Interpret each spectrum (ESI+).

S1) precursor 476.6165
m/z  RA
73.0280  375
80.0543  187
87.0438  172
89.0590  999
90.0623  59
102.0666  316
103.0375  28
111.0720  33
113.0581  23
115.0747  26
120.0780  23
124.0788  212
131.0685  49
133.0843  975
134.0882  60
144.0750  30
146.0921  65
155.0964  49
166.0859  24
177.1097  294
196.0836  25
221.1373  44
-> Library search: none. No confident formula. Small ions: 146.0921 C5H12N3O2+, 89.0590 C4H9O2+, 87.0438 C4H7O2+, 73.0280 C3H5O2+. Commonly read as 89.0590 (polyethylene glycol unit), though other structures fit. Elutes at 287 s.

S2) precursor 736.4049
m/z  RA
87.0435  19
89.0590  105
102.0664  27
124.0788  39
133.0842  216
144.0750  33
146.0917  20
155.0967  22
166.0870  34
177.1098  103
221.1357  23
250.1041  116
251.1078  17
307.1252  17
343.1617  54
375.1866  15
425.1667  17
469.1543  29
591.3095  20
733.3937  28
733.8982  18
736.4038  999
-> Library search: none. No confident formula. Small ions: 146.0917 C5H12N3O2+, 89.0590 C4H9O2+, 87.0435 C4H7O2+. Commonly read as 89.0590 (polyethylene glycol unit), though other structures fit. Elutes at 287 s.

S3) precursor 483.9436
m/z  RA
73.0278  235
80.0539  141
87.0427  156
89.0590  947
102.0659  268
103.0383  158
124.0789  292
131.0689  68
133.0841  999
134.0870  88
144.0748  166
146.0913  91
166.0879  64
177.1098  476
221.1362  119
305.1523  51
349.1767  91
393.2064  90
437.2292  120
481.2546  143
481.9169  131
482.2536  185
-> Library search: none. No confident formula. Small ions: 166.0879 C9H12NO2+, 103.0383 C4H7O3+, 102.0659 C3H8N3O+, 89.0590 C4H9O2+, 73.0278 C3H5O2+. Commonly read as 89.0590 (polyethylene glycol unit), though other structures fit. Elutes at 287 s.

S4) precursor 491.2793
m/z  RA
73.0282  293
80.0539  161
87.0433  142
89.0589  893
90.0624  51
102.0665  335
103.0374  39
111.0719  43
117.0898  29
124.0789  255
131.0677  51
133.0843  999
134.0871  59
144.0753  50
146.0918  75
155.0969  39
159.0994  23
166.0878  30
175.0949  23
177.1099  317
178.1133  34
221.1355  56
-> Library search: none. No confident formula. Small ions: 146.0918 C5H12N3O2+, 89.0589 C4H9O2+, 87.0433 C4H7O2+, 73.0282 C3H5O2+. Commonly read as 89.0589 (polyethylene glycol unit), though other structures fit. Elutes at 288 s.

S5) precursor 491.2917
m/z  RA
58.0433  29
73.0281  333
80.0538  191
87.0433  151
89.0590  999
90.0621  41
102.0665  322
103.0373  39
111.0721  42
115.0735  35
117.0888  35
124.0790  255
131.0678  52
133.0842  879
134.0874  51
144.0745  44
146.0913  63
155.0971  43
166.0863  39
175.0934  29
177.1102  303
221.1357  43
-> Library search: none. No confident formula. Small ions: 89.0590 C4H9O2+, 87.0433 C4H7O2+, 73.0281 C3H5O2+. Commonly read as 89.0590 (polyethylene glycol unit), though other structures fit. Elutes at 288 s.

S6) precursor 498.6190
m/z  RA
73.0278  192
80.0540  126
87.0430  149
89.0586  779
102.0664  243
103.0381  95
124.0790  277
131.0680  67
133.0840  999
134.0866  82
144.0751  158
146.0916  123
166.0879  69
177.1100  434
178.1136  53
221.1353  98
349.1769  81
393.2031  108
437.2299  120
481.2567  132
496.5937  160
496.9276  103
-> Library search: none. No confident formula. Small ions: 166.0879 C9H12NO2+, 146.0916 C5H12N3O2+, 103.0381 C4H7O3+, 73.0278 C3H5O2+. Elutes at 289 s.

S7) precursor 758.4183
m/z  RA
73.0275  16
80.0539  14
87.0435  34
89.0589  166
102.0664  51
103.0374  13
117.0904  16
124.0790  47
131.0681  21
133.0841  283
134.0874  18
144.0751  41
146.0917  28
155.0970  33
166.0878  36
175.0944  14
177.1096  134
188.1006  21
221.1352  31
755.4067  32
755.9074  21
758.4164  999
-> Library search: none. No confident formula. Small ions: 166.0878 C9H12NO2+, 146.0917 C5H12N3O2+, 89.0589 C4H9O2+, 87.0435 C4H7O2+, 73.0275 C3H5O2+. Commonly read as 89.0589 (polyethylene glycol unit), though other structures fit. Elutes at 289 s.

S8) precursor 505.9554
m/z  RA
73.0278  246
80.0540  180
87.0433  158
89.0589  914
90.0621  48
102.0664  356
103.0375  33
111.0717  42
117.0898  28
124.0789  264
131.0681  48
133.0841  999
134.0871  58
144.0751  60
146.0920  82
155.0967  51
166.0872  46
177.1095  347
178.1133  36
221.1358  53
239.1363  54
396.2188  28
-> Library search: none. No confident formula. Small ions: 146.0920 C5H12N3O2+, 89.0589 C4H9O2+, 87.0433 C4H7O2+, 73.0278 C3H5O2+. Commonly read as 89.0589 (polyethylene glycol unit), though other structures fit. Elutes at 289 s.

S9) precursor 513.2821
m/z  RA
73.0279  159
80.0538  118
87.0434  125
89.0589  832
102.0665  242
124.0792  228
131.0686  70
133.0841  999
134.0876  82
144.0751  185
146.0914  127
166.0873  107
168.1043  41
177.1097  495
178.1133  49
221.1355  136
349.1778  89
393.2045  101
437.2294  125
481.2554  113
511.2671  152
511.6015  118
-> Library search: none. No confident formula. Neutral losses: CH4O to 481.2554. Small ions: 89.0589 C4H9O2+, 87.0434 C4H7O2+, 73.0279 C3H5O2+. Commonly read as 89.0589 (polyethylene glycol unit), though other structures fit. Elutes at 289 s.

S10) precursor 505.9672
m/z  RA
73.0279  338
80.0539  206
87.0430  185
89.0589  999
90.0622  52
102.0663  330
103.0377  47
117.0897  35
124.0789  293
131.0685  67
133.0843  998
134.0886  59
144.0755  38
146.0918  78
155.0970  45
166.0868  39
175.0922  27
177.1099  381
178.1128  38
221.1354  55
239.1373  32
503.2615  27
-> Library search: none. No confident formula. Small ions: 146.0918 C5H12N3O2+, 89.0589 C4H9O2+, 73.0279 C3H5O2+. Commonly read as 89.0589 (polyethylene glycol unit), though other structures fit. Elutes at 290 s.

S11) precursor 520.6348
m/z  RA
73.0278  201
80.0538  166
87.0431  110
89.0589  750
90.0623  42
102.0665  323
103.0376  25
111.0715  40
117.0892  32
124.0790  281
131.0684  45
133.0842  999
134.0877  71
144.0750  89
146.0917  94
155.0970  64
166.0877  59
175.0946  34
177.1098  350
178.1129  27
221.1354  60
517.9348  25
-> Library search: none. No confident formula. Small ions: 146.0917 C5H12N3O2+, 89.0589 C4H9O2+, 87.0431 C4H7O2+, 73.0278 C3H5O2+. Commonly read as 89.0589 (polyethylene glycol unit), though other structures fit. Elutes at 290 s.

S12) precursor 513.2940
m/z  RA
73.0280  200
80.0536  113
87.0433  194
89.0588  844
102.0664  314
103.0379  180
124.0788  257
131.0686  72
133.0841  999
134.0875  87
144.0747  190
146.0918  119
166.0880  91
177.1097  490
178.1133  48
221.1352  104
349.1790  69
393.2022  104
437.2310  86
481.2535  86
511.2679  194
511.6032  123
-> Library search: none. No confident formula. Small ions: 166.0880 C9H12NO2+, 146.0918 C5H12N3O2+, 89.0588 C4H9O2+, 87.0433 C4H7O2+, 73.0280 C3H5O2+. Commonly read as 89.0588 (polyethylene glycol unit), though other structures fit. Elutes at 291 s.

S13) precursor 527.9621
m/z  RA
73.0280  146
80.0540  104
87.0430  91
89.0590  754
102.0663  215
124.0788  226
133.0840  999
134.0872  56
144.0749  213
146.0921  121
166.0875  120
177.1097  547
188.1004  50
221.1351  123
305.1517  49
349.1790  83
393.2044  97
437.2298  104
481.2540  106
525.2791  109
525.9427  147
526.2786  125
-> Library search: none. No confident formula. Small ions: 146.0921 C5H12N3O2+, 89.0590 C4H9O2+, 73.0280 C3H5O2+. Commonly read as 89.0590 (polyethylene glycol unit), though other structures fit. Elutes at 291 s.

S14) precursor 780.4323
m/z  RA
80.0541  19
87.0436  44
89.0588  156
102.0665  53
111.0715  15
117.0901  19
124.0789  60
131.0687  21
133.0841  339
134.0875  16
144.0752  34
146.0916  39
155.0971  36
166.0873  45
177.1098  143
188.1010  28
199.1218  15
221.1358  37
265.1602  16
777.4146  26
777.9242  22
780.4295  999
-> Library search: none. No confident formula. Small ions: 89.0588 C4H9O2+, 87.0436 C4H7O2+. Commonly read as 89.0588 (polyethylene glycol unit), though other structures fit. Elutes at 291 s.

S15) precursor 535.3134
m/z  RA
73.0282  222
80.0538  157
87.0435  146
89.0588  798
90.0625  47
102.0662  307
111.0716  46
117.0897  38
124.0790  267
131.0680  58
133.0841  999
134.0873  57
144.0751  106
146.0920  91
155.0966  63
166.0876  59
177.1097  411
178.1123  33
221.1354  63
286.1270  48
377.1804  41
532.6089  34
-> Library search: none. No confident formula. Small ions: 146.0920 C5H12N3O2+, 89.0588 C4H9O2+, 87.0435 C4H7O2+, 73.0282 C3H5O2+. Commonly read as 89.0588 (polyethylene glycol unit), though other structures fit. Elutes at 292 s.

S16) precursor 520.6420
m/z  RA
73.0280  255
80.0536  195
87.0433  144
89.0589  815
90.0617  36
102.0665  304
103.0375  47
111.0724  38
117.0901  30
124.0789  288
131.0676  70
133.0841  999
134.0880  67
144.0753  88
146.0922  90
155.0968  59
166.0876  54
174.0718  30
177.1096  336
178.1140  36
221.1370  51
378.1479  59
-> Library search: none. No confident formula. Small ions: 146.0922 C5H12N3O2+, 89.0589 C4H9O2+, 87.0433 C4H7O2+, 73.0280 C3H5O2+. Commonly read as 89.0589 (polyethylene glycol unit), though other structures fit. Elutes at 292 s.

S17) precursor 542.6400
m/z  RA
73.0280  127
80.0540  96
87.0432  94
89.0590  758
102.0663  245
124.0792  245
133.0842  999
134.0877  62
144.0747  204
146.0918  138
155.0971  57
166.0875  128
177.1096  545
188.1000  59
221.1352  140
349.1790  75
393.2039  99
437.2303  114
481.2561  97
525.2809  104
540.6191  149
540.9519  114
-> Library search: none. No confident formula. Small ions: 146.0918 C5H12N3O2+, 89.0590 C4H9O2+, 87.0432 C4H7O2+, 73.0280 C3H5O2+. Commonly read as 89.0590 (polyethylene glycol unit), though other structures fit. Elutes at 292 s.

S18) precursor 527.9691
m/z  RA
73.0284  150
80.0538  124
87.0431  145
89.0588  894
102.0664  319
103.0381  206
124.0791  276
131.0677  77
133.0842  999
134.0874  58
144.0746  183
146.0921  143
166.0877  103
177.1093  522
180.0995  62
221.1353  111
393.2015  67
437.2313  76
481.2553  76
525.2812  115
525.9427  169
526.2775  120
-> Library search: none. No confident formula. Small ions: 146.0921 C5H12N3O2+, 103.0381 C4H7O3+, 89.0588 C4H9O2+, 87.0431 C4H7O2+, 73.0284 C3H5O2+. Commonly read as 89.0588 (polyethylene glycol unit), though other structures fit. Elutes at 292 s.

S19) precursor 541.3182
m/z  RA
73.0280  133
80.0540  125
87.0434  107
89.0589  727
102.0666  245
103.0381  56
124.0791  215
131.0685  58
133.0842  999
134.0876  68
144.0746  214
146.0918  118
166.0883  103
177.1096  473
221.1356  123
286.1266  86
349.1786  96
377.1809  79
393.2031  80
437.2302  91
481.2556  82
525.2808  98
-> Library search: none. No confident formula. Small ions: 146.0918 C5H12N3O2+, 103.0381 C4H7O3+, 89.0589 C4H9O2+, 87.0434 C4H7O2+, 73.0280 C3H5O2+. Commonly read as 89.0589 (polyethylene glycol unit), though other structures fit. Elutes at 293 s.

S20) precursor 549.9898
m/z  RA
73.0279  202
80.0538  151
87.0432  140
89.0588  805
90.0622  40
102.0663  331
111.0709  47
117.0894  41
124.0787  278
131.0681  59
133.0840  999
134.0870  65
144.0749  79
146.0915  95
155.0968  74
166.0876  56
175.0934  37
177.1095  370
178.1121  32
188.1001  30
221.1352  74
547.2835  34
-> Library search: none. No confident formula. Small ions: 89.0588 C4H9O2+, 87.0432 C4H7O2+, 73.0279 C3H5O2+. Commonly read as 89.0588 (polyethylene glycol unit), though other structures fit. Elutes at 293 s.

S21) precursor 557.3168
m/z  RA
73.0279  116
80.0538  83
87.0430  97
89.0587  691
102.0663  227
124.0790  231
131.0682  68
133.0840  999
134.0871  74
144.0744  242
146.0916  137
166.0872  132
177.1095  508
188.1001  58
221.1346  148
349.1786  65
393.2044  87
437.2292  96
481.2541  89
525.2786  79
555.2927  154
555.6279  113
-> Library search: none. No confident formula. Small ions: 146.0916 C5H12N3O2+, 73.0279 C3H5O2+. Elutes at 293 s.

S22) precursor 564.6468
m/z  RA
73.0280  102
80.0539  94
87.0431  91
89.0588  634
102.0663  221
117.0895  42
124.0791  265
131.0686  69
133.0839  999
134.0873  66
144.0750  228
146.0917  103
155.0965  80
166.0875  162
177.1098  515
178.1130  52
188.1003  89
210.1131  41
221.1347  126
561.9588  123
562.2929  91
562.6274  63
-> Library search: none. No confident formula. Small ions: 146.0917 C5H12N3O2+, 89.0588 C4H9O2+, 73.0280 C3H5O2+. Commonly read as 89.0588 (polyethylene glycol unit), though other structures fit. Elutes at 294 s.

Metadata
Organism or sample type: Homo sapiens
MS platform: maXis
Material: feces (swab extract)
Method: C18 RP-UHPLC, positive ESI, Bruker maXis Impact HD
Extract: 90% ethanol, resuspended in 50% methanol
Title: feeding study
